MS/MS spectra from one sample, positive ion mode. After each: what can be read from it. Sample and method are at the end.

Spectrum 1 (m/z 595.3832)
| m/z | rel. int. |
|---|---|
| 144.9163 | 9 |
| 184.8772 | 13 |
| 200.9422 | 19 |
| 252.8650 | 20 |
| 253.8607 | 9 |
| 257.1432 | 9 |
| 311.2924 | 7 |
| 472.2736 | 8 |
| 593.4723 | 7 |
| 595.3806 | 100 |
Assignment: Formula: undetermined. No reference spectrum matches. tR 6.6 min.

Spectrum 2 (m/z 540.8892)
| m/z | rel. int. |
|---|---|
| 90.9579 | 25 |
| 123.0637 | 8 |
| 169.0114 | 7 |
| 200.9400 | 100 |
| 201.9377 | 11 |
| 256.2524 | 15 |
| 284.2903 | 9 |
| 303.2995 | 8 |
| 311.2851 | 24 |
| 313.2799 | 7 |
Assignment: Reads as inorganic or metal-containing ion. This scan alone may not settle the call. tR 6.6 min.

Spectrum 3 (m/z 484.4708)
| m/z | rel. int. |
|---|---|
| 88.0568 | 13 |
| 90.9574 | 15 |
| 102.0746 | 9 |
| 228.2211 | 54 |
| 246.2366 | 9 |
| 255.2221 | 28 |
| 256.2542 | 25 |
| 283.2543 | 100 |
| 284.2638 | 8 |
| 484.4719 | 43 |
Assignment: Tentative composition C30H62NO3+. This scan alone may not settle the call. Much of the strong signal is not assigned to this ion. tR 6.6 min.

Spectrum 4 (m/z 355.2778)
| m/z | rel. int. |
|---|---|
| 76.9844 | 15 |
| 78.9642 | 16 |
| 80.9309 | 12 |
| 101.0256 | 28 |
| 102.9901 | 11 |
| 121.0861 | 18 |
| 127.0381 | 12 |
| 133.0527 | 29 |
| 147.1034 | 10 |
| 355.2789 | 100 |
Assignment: By mass alone: 121.0861 C5H13O3+. Formula: undetermined. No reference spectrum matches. tR 6.6 min.

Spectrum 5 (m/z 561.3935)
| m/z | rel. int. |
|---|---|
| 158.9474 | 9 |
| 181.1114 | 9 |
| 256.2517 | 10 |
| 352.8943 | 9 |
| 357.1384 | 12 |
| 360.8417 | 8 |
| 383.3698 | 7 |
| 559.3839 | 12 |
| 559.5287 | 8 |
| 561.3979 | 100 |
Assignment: Tentative composition C28H58NaO9+. This scan alone may not settle the call. tR 6.7 min.

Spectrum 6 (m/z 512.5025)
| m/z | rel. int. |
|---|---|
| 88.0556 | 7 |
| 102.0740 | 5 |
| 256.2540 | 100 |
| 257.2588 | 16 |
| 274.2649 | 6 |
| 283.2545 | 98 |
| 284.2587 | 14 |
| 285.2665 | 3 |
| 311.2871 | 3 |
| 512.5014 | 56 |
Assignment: Composition C32H66NO3+; not identified further. This scan alone may not settle the call. Much of the strong signal is not assigned to this ion. tR 6.7 min.

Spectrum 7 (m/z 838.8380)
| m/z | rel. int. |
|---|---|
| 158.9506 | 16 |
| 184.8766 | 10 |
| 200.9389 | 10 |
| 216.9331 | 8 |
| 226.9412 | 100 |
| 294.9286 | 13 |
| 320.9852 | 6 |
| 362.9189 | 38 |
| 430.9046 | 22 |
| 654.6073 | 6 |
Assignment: Likely salt cluster ion: C12H8O20F6Na11+. This scan alone may not settle the call. tR 6.8 min.

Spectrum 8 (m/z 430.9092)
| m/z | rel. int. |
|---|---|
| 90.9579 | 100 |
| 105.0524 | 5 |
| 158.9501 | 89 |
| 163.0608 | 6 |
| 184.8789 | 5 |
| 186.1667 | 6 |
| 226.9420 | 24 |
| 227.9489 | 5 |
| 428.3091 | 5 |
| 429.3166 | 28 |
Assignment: Reads as inorganic or metal-containing ion. tR 6.8 min.

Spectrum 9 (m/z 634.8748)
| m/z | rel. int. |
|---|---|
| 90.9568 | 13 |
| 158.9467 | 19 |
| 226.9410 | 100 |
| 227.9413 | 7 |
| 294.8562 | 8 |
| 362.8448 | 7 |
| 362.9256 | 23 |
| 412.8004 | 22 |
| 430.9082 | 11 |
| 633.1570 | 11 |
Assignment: Reads as inorganic or metal-containing ion. tR 6.8 min.

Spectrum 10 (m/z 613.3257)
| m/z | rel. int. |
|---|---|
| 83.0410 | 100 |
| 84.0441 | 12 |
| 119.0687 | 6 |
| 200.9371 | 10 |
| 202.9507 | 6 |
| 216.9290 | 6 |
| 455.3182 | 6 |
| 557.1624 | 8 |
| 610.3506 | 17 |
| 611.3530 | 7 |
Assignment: Tentative composition C34H37N12+. This scan alone may not settle the call. Much of the strong signal is not assigned to this ion. tR 6.9 min.

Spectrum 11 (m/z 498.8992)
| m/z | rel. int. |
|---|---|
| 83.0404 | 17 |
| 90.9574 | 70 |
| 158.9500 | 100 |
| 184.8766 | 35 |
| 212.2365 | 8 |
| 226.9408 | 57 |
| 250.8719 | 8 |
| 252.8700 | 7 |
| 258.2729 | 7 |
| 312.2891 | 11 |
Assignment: Reads as inorganic or metal-containing ion. tR 6.9 min.

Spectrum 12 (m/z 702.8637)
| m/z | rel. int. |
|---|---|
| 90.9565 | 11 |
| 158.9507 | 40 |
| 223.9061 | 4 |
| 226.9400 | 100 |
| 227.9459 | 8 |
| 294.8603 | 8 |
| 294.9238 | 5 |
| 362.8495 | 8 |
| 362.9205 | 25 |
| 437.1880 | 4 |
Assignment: Likely salt cluster ion: C10O10F15Na6+. This scan alone may not settle the call. tR 6.9 min.

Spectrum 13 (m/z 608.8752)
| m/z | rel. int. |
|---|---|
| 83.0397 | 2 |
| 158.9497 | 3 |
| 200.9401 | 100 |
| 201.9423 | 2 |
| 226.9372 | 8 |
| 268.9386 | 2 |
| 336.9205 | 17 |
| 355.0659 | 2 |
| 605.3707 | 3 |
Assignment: Reads as inorganic or metal-containing ion. tR 6.9 min.

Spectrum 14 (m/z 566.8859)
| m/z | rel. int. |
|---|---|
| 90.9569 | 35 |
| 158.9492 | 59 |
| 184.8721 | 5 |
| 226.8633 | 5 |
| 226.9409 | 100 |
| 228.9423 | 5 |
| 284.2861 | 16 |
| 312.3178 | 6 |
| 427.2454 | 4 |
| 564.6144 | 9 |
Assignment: Reads as inorganic or metal-containing ion. tR 6.9 min.

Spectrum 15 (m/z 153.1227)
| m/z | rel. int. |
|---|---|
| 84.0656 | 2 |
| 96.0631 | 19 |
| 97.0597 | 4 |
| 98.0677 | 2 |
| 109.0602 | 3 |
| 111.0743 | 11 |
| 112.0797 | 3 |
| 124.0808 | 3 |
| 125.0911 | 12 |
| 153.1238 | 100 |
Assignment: Neutral losses: C2H4 to 125.0911, C4H8 to 97.0597. Formula: undetermined. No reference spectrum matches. tR 7.0 min.

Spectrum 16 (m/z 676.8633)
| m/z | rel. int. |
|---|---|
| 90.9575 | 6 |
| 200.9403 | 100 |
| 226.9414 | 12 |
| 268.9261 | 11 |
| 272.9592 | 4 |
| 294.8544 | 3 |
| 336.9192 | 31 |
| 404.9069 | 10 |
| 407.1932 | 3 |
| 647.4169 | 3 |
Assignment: Reads as inorganic or metal-containing ion. tR 7.0 min.

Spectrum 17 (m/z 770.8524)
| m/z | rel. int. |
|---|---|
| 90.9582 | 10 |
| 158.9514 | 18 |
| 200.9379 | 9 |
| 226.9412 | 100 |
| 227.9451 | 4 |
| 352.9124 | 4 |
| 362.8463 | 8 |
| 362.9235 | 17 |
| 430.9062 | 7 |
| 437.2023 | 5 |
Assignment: Likely salt cluster ion: C11H7O18F6Na10+. This scan alone may not settle the call. tR 7.0 min.

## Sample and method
Acquired on: maXis
Sample: medium: reinforced clostridial medium with bile salts; run type: medium control; strain: Gardnerella vaginalis JCP7672; method: polar C18 reverse phase, positive ESI, maXis Q-ToF; time: 72 h anaerobic incubation; extract: methanol
Title: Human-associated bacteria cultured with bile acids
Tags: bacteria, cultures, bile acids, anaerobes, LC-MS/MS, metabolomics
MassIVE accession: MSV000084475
